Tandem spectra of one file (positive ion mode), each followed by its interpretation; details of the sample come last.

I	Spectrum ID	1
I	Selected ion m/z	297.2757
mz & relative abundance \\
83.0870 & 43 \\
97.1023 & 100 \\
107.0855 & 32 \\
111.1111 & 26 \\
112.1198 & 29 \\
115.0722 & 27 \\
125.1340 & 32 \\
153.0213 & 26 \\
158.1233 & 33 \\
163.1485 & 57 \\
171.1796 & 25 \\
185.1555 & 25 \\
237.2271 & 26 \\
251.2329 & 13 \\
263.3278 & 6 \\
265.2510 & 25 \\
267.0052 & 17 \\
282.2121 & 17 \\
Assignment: Mass differences fit CH4O to 265.2510, C2H6O to 251.2329. Composition C19H37O2+; not identified further. A better scan would help confirm this. RT 521 s.

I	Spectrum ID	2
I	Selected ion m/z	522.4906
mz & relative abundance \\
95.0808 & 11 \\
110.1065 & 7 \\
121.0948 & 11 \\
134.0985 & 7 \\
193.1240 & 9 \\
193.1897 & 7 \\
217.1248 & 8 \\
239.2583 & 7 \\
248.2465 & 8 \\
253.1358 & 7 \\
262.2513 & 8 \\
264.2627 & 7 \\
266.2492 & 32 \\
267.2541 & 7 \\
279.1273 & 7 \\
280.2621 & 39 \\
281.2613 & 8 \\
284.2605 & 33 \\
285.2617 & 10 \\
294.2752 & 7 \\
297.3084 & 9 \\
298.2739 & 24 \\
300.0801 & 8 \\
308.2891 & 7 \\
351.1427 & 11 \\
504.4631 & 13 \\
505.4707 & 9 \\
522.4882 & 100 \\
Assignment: Composition C33H64NO3+; not identified further. A better scan would help confirm this. RT 524 s.

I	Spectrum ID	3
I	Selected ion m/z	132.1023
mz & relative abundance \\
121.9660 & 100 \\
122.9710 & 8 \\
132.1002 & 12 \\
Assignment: Best ion formula, uncertain: C6H14NO2+. Some main peaks are unassigned, so the spectrum may be mixed. RT 526 s.

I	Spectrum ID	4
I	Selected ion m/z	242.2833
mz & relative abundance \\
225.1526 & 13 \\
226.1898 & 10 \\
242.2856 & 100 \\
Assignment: Composition C16H36N+; not identified further. RT 527 s.

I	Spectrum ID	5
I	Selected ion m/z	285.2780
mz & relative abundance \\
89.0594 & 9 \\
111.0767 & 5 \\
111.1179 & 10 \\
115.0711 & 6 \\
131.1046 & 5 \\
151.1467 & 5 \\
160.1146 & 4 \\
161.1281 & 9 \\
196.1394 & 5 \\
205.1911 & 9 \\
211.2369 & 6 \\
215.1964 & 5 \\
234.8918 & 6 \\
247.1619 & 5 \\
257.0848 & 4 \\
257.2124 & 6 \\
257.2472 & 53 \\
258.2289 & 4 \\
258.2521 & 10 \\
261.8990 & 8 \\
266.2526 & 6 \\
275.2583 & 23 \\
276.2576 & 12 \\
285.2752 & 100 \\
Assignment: Mass differences fit C2H4 to 257.2472. Fragments with one fitting formula: 111.1179 C8H15+, 89.0594 C4H9O2+. Often a marker: 89.0594 (polyethylene glycol unit); isomers are possible. No formula scored well. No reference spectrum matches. RT 528 s.

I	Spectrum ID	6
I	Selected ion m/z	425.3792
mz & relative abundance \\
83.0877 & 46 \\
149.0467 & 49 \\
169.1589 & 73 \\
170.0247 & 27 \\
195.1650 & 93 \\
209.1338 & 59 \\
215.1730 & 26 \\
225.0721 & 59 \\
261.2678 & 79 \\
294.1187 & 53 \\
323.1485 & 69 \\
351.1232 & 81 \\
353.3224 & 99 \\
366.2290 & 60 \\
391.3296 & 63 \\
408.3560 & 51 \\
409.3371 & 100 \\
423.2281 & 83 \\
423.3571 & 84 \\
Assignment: Composition C30H49O+; not identified further. A better scan would help confirm this. Some main peaks are unassigned, so the spectrum may be mixed. RT 528 s.

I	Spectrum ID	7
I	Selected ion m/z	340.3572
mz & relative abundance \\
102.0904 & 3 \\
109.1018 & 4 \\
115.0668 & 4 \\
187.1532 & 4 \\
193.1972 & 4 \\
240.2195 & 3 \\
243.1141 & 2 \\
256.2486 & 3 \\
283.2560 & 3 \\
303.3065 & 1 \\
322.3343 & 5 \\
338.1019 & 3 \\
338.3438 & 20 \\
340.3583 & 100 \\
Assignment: Main product ions: 109.1018 C8H13+, 102.0904 C5H12NO+. Best ion formula, uncertain: C22H46NO+. RT 536 s.

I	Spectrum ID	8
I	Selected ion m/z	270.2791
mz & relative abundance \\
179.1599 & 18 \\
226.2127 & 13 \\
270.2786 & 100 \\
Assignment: Best ion formula, uncertain: C17H36NO+. A better scan would help confirm this. RT 540 s.

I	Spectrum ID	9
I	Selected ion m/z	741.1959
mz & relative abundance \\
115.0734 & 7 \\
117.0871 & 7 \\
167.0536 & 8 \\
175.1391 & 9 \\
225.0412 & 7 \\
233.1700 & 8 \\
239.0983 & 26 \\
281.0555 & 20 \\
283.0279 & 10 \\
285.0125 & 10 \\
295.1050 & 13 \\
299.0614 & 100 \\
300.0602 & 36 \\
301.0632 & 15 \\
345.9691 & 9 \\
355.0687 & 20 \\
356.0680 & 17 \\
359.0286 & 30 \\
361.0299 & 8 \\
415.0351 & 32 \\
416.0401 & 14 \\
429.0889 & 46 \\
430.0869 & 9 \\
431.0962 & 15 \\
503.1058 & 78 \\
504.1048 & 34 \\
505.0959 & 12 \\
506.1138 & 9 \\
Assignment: Reads as siloxane background ion. Confidence 0.95. RT 548 s.

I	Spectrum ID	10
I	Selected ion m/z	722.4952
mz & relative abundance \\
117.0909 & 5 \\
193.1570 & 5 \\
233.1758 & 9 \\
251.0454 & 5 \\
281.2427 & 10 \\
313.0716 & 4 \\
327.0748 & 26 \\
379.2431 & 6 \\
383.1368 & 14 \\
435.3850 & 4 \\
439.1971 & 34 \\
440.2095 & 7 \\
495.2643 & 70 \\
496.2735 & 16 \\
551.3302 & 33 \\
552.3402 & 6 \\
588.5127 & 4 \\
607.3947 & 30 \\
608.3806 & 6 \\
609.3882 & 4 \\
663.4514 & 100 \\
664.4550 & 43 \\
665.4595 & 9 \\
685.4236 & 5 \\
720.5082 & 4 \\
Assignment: Fragment formulas: 663.4514 C42H64O4P+, 608.3806 C37H55NO4P+, 551.3302 C34H48O4P+, 495.2643 C30H40O4P+, 379.2431 C29H31+, 327.0748 C18H16O4P+. Best ion formula, uncertain: C44H69NO5P+. Confidence 0.58. RT 549 s.

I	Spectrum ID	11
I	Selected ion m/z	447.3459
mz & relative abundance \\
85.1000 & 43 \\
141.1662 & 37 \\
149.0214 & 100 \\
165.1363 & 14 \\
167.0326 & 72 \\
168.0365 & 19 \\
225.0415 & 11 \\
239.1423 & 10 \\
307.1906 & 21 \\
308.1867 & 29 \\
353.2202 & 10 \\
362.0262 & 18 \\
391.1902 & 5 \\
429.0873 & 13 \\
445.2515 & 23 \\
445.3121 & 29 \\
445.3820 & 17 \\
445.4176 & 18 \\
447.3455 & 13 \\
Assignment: Fragment formulas: 167.0326 C8H7O4+, 85.1000 C6H13+. C28H47O4+; most likely C28H46O4 as [M+H]+. No structure assigned. Some main peaks are unassigned, so the spectrum may be mixed. RT 550 s.

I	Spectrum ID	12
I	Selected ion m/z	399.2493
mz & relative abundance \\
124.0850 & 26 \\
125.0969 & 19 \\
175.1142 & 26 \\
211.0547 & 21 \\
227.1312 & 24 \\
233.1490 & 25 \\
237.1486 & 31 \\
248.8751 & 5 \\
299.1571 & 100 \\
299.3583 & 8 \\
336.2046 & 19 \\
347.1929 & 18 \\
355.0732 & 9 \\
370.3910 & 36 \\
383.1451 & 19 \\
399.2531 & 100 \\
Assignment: Composition C18H40O7P+; not identified further. A better scan would help confirm this. Some main peaks are unassigned, so the spectrum may be mixed. RT 550 s.

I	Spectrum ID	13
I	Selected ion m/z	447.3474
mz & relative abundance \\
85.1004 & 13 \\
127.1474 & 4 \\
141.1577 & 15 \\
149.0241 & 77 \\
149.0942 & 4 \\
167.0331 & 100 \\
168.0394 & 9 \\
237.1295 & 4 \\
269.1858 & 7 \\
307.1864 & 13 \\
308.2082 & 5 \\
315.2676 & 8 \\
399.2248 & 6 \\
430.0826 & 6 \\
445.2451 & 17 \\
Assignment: C28H47O4+; most likely C28H46O4 as [M+H]+. No structure assigned. A better scan would help confirm this. Confidence 0.85. RT 551 s.

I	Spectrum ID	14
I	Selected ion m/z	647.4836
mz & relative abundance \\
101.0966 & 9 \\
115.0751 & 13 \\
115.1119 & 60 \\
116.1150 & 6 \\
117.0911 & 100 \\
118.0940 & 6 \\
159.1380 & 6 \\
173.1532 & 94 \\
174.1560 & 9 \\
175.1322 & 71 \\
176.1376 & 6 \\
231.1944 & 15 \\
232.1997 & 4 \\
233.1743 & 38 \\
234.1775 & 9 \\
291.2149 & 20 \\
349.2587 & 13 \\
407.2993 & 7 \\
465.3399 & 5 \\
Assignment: Fragments with one fitting formula: 101.0966 C6H13O+. Ranked ion formulas (unconfirmed): C34H67N2O9+ (82% of fragment height). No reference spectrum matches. RT 555 s.

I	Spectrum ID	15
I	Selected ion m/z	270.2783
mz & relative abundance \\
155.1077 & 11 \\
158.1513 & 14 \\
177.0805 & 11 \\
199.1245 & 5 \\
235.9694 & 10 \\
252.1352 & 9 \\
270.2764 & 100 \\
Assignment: Best ion formula, uncertain: C17H36NO+. A better scan would help confirm this. RT 555 s.

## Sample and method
Organism: Homo sapiens
Mass spectrometer: maXis
Preparation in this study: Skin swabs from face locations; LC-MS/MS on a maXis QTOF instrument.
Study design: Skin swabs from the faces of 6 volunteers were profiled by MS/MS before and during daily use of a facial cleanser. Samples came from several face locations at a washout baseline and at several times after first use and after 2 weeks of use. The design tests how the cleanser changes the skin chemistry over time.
Treatment: Colgate facial cleanser
Time: day 14, 84 hours after use
Material: facial skin swab
Title: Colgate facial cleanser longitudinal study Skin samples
